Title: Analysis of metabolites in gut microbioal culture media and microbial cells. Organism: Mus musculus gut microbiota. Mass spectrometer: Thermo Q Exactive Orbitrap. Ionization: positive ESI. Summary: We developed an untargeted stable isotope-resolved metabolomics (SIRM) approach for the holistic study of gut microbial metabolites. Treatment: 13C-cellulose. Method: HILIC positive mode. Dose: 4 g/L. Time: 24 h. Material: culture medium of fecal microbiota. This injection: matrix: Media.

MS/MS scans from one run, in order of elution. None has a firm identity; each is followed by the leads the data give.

{"spectrum": "F1", "selected_ion_mz": 420.3308, "charge_state": "1+", "rt_s": 214, "collision_energy": 30, "productMz": [57.071, 70.066, 71.086, 72.081, 74.097, 86.097, 116.071, 118.086, 132.102, 133.105, 213.123, 337.252, 355.262, 376.258], "I": [3, 6, 5, 10, 10, 59, 11, 17, 100, 8, 4, 5, 10, 7], "label": ["", "", "C5H11+", "", "", "", "", "", "", "", "", "", "", ""]}
Call: Best ion formula, uncertain: C22H46NO6+. This spectrum alone may not be enough to confirm it.

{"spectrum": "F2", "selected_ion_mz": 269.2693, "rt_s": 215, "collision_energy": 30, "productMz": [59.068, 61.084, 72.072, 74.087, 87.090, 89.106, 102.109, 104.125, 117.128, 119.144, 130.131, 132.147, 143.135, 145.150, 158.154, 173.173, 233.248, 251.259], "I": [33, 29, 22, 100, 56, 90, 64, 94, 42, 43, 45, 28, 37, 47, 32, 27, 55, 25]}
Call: Neutral losses: H2O to 251.259, 2 H2O to 233.248. Formula: undetermined. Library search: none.

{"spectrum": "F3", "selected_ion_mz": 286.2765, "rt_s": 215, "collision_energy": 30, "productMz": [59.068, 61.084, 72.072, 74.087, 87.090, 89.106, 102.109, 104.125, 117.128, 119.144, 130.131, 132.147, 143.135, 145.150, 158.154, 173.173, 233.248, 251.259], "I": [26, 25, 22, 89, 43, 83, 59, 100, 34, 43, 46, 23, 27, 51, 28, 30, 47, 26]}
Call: By mass alone: 117.128 C7H17O+. Formula: undetermined. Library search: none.

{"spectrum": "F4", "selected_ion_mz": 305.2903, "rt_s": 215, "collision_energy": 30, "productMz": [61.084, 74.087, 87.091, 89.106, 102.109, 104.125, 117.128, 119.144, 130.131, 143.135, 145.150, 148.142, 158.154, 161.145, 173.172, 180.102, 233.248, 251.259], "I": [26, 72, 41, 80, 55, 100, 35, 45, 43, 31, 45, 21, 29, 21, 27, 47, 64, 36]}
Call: Neutral losses: 3 H2O to 251.259. Formula: undetermined. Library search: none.

{"spectrum": "F5", "selected_ion_mz": 556.3626, "charge_state": "1+", "rt_s": 216, "collision_energy": 30, "productMz": [60.045, 70.066, 86.097, 120.081, 121.084, 132.102, 166.086, 167.089, 266.284, 284.295, 520.508, 538.519], "I": [3, 3, 6, 52, 4, 9, 100, 10, 4, 5, 3, 7], "label": ["", "", "C5H12N+", "C8H10N+", "", "C6H14NO2+", "C9H12NO2+", "", "", "C18H38NO+", "", ""]}
Call: Likely Phe-CA, CC(CCC(=O)NC(Cc1ccccc1)C(=O)O)C1CCC2C3C(O)CC4CC(O)CCC4(C)C3CC(O)C12C or a close isomer (C33H49NO6, [M+H]+).

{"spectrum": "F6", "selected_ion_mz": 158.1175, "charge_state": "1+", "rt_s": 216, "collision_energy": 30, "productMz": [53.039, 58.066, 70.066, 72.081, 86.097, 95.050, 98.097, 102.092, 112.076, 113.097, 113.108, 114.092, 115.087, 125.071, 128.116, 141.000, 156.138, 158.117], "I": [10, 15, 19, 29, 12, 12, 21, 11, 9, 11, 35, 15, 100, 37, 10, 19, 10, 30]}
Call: Likely formula C8H15NO2 ([M+H]+, ion C8H16NO2+). The spectrum may be mixed.

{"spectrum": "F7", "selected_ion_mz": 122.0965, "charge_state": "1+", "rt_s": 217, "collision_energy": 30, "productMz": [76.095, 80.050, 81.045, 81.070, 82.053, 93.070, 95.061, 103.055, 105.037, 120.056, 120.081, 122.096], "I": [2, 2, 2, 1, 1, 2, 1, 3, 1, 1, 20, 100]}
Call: Ion formula C8H12N+; adduct and structure open.

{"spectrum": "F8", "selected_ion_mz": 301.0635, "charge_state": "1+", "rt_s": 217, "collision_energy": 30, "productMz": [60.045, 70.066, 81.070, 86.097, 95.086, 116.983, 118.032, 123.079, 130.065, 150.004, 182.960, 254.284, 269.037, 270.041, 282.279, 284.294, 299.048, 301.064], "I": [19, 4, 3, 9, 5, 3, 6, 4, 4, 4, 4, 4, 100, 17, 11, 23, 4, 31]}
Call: Neutral losses: CH4O to 269.037. By mass alone: 95.086 C7H11+, 86.097 C5H12N+, 60.045 C2H6NO+. Candidate ion formulas, none certain: C15H13N2O3S+ (58% of fragment height). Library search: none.

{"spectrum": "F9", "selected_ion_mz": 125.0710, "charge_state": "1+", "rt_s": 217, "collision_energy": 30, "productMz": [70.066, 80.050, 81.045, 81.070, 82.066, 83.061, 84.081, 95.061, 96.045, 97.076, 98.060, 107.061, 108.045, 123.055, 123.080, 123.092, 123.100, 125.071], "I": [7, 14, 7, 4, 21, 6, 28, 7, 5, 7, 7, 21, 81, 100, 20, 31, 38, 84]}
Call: Ion formula C6H9N2O+; adduct and structure open.

{"spectrum": "F10", "selected_ion_mz": 466.3513, "charge_state": "1+", "rt_s": 218, "collision_energy": 30, "productMz": [70.066, 74.097, 86.097, 116.071, 118.086, 120.081, 132.102, 133.105, 140.070, 166.086, 213.123, 239.139, 271.206, 395.294, 396.297, 413.304, 414.308, 431.315], "I": [38, 53, 79, 17, 10, 12, 100, 11, 12, 15, 8, 28, 9, 40, 10, 63, 23, 15], "label": ["", "", "", "", "", "", "", "", "", "C9H12NO2+", "", "", "", "C27H39O2+", "", "C27H41O3+", "", "C27H43O4+"]}
Call: Best ion formula, uncertain: C27H48NO5+.

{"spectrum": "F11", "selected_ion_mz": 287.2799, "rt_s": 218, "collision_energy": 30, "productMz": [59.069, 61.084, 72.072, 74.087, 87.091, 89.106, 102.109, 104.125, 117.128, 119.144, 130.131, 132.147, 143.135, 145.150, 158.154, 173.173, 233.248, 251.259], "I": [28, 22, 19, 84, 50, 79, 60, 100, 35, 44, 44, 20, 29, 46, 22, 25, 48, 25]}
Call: Neutral losses: 2 H2O to 251.259, 3 H2O to 233.248. Formula: undetermined. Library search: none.

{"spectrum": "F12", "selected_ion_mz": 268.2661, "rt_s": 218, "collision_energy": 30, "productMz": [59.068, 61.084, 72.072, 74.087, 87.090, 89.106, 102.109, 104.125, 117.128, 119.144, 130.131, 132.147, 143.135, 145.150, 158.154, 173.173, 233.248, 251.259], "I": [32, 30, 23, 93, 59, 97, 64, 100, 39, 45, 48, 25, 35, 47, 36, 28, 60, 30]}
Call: By mass alone: 117.128 C7H17O+. Formula: undetermined. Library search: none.

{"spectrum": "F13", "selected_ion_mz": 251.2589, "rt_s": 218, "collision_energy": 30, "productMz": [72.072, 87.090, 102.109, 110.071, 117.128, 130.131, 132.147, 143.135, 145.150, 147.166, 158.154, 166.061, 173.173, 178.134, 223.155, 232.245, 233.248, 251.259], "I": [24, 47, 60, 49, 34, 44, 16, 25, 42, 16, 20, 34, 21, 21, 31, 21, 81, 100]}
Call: Neutral losses: H2O to 233.248. Formula: undetermined. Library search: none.

{"spectrum": "F14", "selected_ion_mz": 522.3779, "charge_state": "1+", "rt_s": 219, "collision_energy": 30, "productMz": [86.097, 132.102, 133.105], "I": [42, 100, 7], "label": ["C5H12N+", "C6H14NO2+", ""]}
Call: Best ion formula, uncertain: C30H52NO6+.
Possible structures for C30H51NO6 [M+H]+ (probability): CCC(C)C(NC1CCC2(C)C(C1)CC(O)C1C2CC(O)C2(C)C(C(C)CCC(=O)O)CCC12)C(=O)O 0.10; CC(C)CC(NC1CCC2(C)C(C1)CC(O)C1C2CC(O)C2(C)C(C(C)CCC(=O)O)CCC12)C(=O)O 0.04; CC(C)CC(NC(=O)CCC(C)C1CCC2C3C(O)C(O)C4CC(O)CCC4(C)C3CCC12C)C(=O)O (in silico) 0.03; other 0.83

{"spectrum": "F15", "selected_ion_mz": 239.1386, "charge_state": "1+", "rt_s": 219, "collision_energy": 30, "productMz": [70.066, 89.060, 125.015, 165.138, 167.118, 179.062, 181.059, 193.133, 194.137, 195.087, 195.113, 207.057, 209.054, 212.128, 220.088, 222.086, 237.134, 239.139], "I": [13, 7, 13, 6, 7, 13, 6, 100, 14, 14, 14, 19, 8, 10, 15, 7, 10, 49], "label": ["C4H8N+", "", "", "C10H17N2+", "C9H15N2O+", "", "", "C11H17N2O+", "", "", "C10H15N2O2+", "", "", "C11H18NO3+", "", "", "", "C12H19N2O3+ precursor"]}
Call: Best ion formula, uncertain: C12H19N2O3+.

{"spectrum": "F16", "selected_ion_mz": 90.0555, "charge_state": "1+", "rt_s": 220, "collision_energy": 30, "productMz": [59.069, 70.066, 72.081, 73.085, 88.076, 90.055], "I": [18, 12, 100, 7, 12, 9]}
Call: Best ion formula, uncertain: C3H8NO2+. A better scan would help confirm this. Some main peaks are unassigned, so the spectrum may be mixed.

{"spectrum": "F17", "selected_ion_mz": 328.3202, "charge_state": "1+", "rt_s": 221, "collision_energy": 30, "productMz": [70.066, 72.081, 86.097, 87.091, 95.086, 102.109, 115.113, 116.071, 123.079, 130.131, 133.123, 185.165, 280.299, 292.299, 293.260, 309.256, 310.310, 311.313], "I": [9, 24, 35, 13, 9, 12, 10, 57, 10, 8, 10, 39, 18, 13, 8, 11, 100, 24], "label": ["C4H8N+", "C4H10N+", "C5H12N+", "", "C7H11+", "", "C7H15O+", "C5H10NO2+", "", "", "C7H17O2+", "", "C19H38N+", "C20H38N+", "", "", "C20H40NO+", ""]}
Call: Best ion formula, uncertain: C20H42NO2+.
Possible structures for C20H41NO2 [M+H]+ (probability): N,N-Dimethylsphingosine, CCCCCCCCCCCCCC=CC(O)C(CO)N(C)C 0.13; other 0.87

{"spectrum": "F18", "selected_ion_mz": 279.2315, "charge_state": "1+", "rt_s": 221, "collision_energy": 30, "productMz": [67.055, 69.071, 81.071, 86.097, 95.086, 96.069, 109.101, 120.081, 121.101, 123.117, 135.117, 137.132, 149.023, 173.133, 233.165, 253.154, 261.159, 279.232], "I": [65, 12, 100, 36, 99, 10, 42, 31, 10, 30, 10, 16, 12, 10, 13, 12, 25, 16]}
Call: By mass alone: 137.132 C10H17+, 135.117 C10H15+, 123.117 C9H15+, 121.101 C9H13+, 109.101 C8H13+, 95.086 C7H11+, 86.097 C5H12N+, 81.071 C6H9+, 69.071 C5H9+, 67.055 C5H7+. Commonly read as 86.097 (leucine or isoleucine immonium), though other structures fit. Formula: undetermined. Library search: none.

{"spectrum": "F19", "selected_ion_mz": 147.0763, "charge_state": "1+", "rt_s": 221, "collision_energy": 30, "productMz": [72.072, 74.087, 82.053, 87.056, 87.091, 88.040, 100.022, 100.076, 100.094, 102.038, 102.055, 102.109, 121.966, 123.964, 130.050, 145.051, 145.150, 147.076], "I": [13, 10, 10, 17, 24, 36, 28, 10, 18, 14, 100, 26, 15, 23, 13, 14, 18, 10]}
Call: Likely formula C5H10N2O3 ([M+H]+, ion C5H11N2O3+). The spectrum may be mixed.

{"spectrum": "F20", "selected_ion_mz": 231.1700, "charge_state": "1+", "rt_s": 222, "collision_energy": 30, "productMz": [72.081, 86.097, 87.100, 181.097, 184.042, 231.170], "I": [20, 100, 6, 9, 9, 3], "label": ["C4H10N+", "C5H12N+", "", "", "", "C11H23N2O3+ precursor"]}
Call: [M+H]+ of C11H22N2O3; a weak lead is H-Ile-Val-OH, CCC(C)C(N)C(=O)NC(C(=O)O)C(C)C or something close to it.
Possible structures for C11H22N2O3 [M+H]+ (probability): H-Ile-Val-OH, CCC(C)C(N)C(=O)NC(C(=O)O)C(C)C 0.36; Leucylvaline, CC(C)CC(N)C(=O)NC(C(=O)O)C(C)C 0.06; other 0.58

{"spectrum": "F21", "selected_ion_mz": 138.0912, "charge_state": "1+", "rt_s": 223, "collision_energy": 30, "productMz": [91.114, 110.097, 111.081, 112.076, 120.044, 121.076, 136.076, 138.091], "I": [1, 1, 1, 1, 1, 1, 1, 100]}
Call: Ion formula C8H12NO+; adduct and structure open.

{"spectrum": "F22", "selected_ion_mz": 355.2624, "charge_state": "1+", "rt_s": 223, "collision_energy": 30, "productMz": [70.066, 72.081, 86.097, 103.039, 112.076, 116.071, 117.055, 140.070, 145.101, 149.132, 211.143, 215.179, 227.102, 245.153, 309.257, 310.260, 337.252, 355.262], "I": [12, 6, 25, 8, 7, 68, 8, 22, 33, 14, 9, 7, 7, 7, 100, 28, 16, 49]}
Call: Neutral losses: H2O to 337.252, CH2O2 to 309.257. By mass alone: 149.132 C11H17+, 145.101 C11H13+, 117.055 C5H9O3+, 116.071 C5H10NO2+, 103.039 C4H7O3+, 86.097 C5H12N+, 72.081 C4H10N+, 70.066 C4H8N+. Commonly read as 86.097 (leucine or isoleucine immonium), though other structures fit. Formula: undetermined. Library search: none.

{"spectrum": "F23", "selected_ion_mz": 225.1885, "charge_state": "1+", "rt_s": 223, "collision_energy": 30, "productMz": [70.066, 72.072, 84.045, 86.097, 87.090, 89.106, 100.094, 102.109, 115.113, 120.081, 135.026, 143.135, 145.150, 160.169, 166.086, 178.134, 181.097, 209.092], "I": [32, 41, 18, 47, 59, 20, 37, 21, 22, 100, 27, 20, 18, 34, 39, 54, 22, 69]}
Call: Formula: undetermined. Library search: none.

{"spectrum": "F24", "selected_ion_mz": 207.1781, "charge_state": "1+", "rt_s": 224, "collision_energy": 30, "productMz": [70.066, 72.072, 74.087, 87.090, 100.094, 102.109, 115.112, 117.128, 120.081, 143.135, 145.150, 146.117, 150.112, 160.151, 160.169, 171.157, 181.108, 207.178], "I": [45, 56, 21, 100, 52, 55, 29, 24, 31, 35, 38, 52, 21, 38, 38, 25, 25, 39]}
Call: Neutral losses: 2 H2O to 171.157. By mass alone: 117.128 C7H17O+. Formula: undetermined. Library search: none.

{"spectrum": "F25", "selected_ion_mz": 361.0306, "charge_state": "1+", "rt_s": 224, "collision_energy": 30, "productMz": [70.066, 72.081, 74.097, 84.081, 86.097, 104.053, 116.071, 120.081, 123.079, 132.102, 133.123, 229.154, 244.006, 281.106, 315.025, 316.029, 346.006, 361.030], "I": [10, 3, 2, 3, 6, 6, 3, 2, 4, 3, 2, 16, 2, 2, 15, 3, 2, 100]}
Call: Neutral losses: CH2O2 to 315.025. By mass alone: 133.123 C7H17O2+, 120.081 C8H10N+, 116.071 C5H10NO2+, 86.097 C5H12N+, 84.081 C5H10N+, 74.097 C4H12N+, 72.081 C4H10N+, 70.066 C4H8N+. Commonly read as 86.097 (leucine or isoleucine immonium), 84.081 (lysine or pipecolate immonium), 70.066 (proline immonium), though other structures fit. Formula: undetermined. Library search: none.
